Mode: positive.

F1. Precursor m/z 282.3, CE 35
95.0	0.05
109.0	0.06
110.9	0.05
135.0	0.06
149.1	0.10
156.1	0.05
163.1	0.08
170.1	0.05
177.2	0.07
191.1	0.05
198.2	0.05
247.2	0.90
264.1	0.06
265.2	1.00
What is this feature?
Tentative composition C18H36NO+. This spectrum alone may not be enough to confirm it. RT 89.2 min.

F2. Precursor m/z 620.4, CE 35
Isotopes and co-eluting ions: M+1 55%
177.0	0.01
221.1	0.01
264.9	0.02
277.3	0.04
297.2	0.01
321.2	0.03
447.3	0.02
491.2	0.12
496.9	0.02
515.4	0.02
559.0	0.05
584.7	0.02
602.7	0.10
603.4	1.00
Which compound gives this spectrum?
Tentative composition C32H62NO10+. This spectrum alone may not be enough to confirm it. RT 89.1 min.

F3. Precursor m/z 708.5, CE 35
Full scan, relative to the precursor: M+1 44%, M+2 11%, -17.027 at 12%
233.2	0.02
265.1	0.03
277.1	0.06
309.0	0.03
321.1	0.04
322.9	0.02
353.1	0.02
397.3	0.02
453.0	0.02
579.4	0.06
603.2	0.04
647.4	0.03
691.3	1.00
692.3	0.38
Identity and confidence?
Tentative composition C36H70NO12+. This spectrum alone may not be enough to confirm it. RT 88.7 min.

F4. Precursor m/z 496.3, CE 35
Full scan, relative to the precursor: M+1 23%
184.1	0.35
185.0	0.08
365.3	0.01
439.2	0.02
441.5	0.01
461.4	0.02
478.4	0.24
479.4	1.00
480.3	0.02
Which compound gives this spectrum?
Tentative composition C24H51NO7P+. This spectrum alone may not be enough to confirm it. RT 89.2 min.

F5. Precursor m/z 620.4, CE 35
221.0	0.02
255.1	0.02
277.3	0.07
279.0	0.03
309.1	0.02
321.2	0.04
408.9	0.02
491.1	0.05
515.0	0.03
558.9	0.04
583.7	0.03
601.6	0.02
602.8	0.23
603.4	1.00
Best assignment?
Tentative composition C32H62NO10+. This spectrum alone may not be enough to confirm it. RT 89.1 min.
Candidates for C32H58O10 [M+NH4]+, with the chance of each: Igepal CA, CC(C)(C)CC(C)(C)c1ccc(OCCOCCOCCOCCOCCOCCOCCOCCOCCO)cc1 0.42; CCCCCCCCc1ccc(OCCOCCOCCOCCOCCOCCOCCOCCOCCO)cc1 0.09; other 0.49

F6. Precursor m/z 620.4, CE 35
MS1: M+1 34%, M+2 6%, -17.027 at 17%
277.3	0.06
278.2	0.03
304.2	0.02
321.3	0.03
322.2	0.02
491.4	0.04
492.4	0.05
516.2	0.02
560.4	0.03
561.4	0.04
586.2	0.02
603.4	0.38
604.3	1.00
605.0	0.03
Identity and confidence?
Tentative composition C32H62NO10+. This spectrum alone may not be enough to confirm it. RT 89.3 min.

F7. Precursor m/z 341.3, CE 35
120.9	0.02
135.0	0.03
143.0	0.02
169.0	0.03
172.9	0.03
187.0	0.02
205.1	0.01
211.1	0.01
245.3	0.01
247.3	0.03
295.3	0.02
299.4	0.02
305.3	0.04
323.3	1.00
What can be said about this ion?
Tentative composition C23H33O2+. This spectrum alone may not be enough to confirm it. RT 89.3 min.

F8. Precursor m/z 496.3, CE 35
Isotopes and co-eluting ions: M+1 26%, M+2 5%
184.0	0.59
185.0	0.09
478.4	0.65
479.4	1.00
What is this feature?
Tentative composition C24H51NO7P+. This spectrum alone may not be enough to confirm it. RT 89.2 min.

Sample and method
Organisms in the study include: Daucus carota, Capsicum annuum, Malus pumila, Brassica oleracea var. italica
MS platform: LTQ-FT (Thermo Fisher Scientific)
This injection: organism: Citrus sinensis; tissue: peeled fruit; isolate: KDRI2022_SE62_KP011
Title: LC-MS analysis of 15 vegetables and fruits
